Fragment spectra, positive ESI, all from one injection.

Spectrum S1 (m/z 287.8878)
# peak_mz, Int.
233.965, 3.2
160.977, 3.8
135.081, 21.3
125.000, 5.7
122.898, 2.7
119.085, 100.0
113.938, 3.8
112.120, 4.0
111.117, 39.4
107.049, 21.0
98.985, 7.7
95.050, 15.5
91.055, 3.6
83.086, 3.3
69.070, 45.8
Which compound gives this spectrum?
Small ions: 69.070 C5H9+. No formula scored well. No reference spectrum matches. RT 137 s.

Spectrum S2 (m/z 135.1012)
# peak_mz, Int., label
117.091, 1.5, 
107.086, 4.0, 
107.049, 3.8, 
95.049, 1.7, 
89.060, 22.4, C4H9O2+ (C2H6O lost)
88.952, 1.1, 
81.070, 1.2, 
74.069, 1.6, 
73.065, 100.0, C4H9O+ from *CCOCC
72.938, 1.4, 
70.942, 3.0, 
59.050, 7.0, C3H7O+ (C3H8O2 lost)
Annotation?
Likely 2-(2-Ethoxyethoxy)ethanol, CCOCCOCCO (C6H14O3, [M+H]+). Likely class: Organooxygen compounds. (p = 0.80). RT 138 s.
Structure candidates for C6H14O3 [M+H]+, most likely first: 2-(2-Ethoxyethoxy)ethanol, CCOCCOCCO, p=0.80 | other, p=0.20

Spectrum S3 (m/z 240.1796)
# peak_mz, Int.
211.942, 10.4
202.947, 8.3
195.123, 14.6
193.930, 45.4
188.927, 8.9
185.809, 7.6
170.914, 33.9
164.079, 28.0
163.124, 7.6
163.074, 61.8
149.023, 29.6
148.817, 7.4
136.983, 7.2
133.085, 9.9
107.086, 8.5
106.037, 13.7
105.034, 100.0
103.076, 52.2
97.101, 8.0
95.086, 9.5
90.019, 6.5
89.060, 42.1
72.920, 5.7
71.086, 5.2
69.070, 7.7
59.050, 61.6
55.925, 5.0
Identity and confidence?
Composition C10H26NO5+; not identified further. RT 138 s.

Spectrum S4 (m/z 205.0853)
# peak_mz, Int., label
187.917, 1.5, 
186.957, 2.2, 
163.939, 18.3, 
150.027, 5.4, 
149.132, 5.3, 
149.023, 100.0, C8H5O3+ (C4H8 lost)
146.973, 4.5, 
146.961, 1.5, 
145.930, 2.1, 
141.958, 11.7, 
135.945, 1.9, 
132.958, 2.0, 
128.951, 8.1, 
121.101, 2.0, 
118.942, 1.8, 
117.971, 2.1, 
114.972, 3.0, 
113.964, 9.4, 
109.102, 5.6, 
107.086, 1.6, 
105.935, 1.5, 
96.961, 5.7, 
90.948, 1.9, 
87.044, 21.8, C4H7O2+ (C8H6O lost)
81.070, 2.2, 
73.945, 2.9, 
57.070, 12.1, C4H9+ (C8H4O3 lost)
55.935, 2.0, 
Which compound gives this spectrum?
Composition C12H13O3+; not identified further. This scan alone may not settle the call. (p = 0.93). RT 139 s.

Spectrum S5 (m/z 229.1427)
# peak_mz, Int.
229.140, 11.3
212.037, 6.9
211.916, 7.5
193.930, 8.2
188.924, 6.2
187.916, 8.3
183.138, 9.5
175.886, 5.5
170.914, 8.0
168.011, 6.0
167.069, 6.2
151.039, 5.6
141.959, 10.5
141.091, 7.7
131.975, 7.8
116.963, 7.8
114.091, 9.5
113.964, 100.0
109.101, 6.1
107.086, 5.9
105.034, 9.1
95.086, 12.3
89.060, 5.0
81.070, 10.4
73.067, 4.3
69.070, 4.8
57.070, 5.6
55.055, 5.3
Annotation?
Best ion formula, uncertain: C10H22NaO4+. Another ion of the same compound would help confirm this. Some main peaks are unassigned, so the spectrum may be mixed. RT 140 s.

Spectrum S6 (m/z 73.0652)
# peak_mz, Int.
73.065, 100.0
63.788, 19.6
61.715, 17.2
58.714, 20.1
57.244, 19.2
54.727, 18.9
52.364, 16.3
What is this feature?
Composition C4H9O+; not identified further. This scan alone may not settle the call. RT 141 s.

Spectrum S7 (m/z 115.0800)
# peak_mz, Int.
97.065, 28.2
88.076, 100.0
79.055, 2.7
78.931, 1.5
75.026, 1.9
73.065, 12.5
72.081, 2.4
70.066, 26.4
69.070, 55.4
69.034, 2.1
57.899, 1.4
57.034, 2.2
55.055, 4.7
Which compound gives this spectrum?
No formula scored well. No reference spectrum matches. RT 142 s.

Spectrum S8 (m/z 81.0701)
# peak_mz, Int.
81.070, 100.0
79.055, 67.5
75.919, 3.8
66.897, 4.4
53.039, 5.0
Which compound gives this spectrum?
Best ion formula, uncertain: C6H9+. RT 144 s.

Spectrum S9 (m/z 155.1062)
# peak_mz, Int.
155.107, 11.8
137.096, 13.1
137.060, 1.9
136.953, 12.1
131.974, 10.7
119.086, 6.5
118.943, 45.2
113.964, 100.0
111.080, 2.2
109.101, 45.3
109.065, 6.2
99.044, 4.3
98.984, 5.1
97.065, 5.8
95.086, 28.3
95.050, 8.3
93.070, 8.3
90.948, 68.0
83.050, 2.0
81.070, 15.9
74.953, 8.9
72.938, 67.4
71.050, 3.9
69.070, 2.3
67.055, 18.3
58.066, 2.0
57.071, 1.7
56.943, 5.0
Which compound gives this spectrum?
Likely formula C9H14O2 ([M+H]+, ion C9H15O2+). Some main peaks are unassigned, so the spectrum may be mixed. RT 145 s.

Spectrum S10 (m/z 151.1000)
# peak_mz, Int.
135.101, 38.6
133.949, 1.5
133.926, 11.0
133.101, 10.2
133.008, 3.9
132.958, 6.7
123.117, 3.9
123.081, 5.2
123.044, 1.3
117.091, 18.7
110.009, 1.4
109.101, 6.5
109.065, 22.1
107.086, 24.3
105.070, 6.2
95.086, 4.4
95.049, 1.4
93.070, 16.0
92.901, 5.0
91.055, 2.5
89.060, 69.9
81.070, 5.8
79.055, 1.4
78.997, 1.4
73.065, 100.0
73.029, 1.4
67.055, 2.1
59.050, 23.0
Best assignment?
Small ions: 109.101 C8H13+, 107.086 C8H11+, 105.070 C8H9+, 93.070 C7H9+, 81.070 C6H9+. No formula scored well. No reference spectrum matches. RT 147 s.

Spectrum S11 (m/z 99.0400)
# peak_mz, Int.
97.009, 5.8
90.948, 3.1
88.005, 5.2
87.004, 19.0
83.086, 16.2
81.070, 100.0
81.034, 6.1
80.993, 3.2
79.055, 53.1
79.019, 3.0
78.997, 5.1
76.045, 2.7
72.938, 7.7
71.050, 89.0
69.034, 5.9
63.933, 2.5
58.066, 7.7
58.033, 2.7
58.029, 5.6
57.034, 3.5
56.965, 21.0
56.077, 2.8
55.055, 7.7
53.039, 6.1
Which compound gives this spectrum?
No formula scored well. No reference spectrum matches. RT 147 s.

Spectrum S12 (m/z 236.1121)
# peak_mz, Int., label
218.111, 10.8, 
217.195, 28.6, 
214.231, 7.3, 
208.033, 10.3, 
207.031, 13.9, 
191.038, 9.3, 
159.065, 100.0, C7H11O4+ (C2H7NO2 lost)
150.984, 12.9, 
136.857, 6.7, 
113.964, 26.2, 
109.101, 8.0, C8H13+ (CH5NO6 lost)
101.060, 16.6, C5H9O2+ (C4H9NO4 lost)
98.937, 5.6, 
95.086, 9.1, C7H11+ (C2H7NO6 lost)
89.060, 12.9, C4H9O2+ (C5H9NO4 lost)
72.919, 7.6, 
69.071, 7.1, C5H9+ (C4H9NO6 lost)
63.037, 5.2, 
57.070, 10.8, C4H9+ (C5H9NO6 lost)
57.034, 8.3, C3H5O+ (C6H13NO5 lost)
What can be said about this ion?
[M+NH4]+ of C9H14O6; best candidate, uncertain: triacetin, CC(=O)OCC(COC(C)=O)OC(C)=O. (p = 0.55). RT 148 s.
Structure candidates for C9H14O6 [M+NH4]+, most likely first: triacetin, CC(=O)OCC(COC(C)=O)OC(C)=O, p=0.55 | 1,1-diacetyloxypropan-2-yl acetate, CC(=O)OC(C)C(OC(C)=O)OC(C)=O, p=0.08 | other, p=0.37

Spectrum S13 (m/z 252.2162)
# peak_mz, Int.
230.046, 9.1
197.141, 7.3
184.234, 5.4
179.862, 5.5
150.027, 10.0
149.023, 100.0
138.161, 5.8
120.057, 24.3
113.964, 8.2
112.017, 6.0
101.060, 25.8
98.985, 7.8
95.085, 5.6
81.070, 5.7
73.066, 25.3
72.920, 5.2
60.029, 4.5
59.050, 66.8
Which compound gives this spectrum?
No formula scored well. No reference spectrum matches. RT 148 s.

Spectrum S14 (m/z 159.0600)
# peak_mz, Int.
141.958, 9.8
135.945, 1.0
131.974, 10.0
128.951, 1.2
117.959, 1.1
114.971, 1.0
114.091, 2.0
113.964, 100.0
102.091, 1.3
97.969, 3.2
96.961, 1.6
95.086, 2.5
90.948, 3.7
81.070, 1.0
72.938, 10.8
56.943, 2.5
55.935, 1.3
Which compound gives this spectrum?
Likely inorganic or metal-containing ion. (p = 0.80). RT 149 s.

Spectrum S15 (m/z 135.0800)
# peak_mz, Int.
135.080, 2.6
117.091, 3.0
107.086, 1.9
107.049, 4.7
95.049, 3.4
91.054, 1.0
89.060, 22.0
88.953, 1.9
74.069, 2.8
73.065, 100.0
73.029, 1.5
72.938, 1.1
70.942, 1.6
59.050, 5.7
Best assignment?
Composition C9H11O+; not identified further. RT 149 s.

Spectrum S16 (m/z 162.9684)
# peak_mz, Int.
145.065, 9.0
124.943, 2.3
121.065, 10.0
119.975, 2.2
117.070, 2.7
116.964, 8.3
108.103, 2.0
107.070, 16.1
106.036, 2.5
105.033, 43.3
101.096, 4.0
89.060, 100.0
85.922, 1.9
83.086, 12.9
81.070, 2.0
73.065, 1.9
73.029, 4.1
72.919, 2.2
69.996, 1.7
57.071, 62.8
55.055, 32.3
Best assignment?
No formula scored well. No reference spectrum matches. RT 149 s.

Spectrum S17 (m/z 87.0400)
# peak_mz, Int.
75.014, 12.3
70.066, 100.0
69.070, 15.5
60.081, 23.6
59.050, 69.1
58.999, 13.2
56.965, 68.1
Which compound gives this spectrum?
No formula scored well. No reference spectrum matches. RT 151 s.

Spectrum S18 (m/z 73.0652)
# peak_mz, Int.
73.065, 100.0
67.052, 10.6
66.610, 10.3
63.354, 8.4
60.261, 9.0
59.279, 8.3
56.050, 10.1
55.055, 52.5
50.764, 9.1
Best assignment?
Likely formula C4H8O ([M+H]+, ion C4H9O+). RT 152 s.

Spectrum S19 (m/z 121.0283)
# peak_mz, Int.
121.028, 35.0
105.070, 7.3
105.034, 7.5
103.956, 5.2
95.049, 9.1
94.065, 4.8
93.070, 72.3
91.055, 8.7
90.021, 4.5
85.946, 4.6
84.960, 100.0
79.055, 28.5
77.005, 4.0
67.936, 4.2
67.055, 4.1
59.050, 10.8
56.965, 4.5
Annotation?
Best ion formula, uncertain: C7H5O2+. This scan alone may not settle the call. Some main peaks are unassigned, so the spectrum may be mixed. RT 152 s.

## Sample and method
Listed for the study as a whole: Bacteria, Fungi
Mass spectrometer: Q Exactive Plus
Preparation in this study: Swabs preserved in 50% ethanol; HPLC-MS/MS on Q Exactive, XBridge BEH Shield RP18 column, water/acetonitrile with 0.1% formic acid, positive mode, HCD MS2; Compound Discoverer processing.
Material: building material coupon swab
Setting: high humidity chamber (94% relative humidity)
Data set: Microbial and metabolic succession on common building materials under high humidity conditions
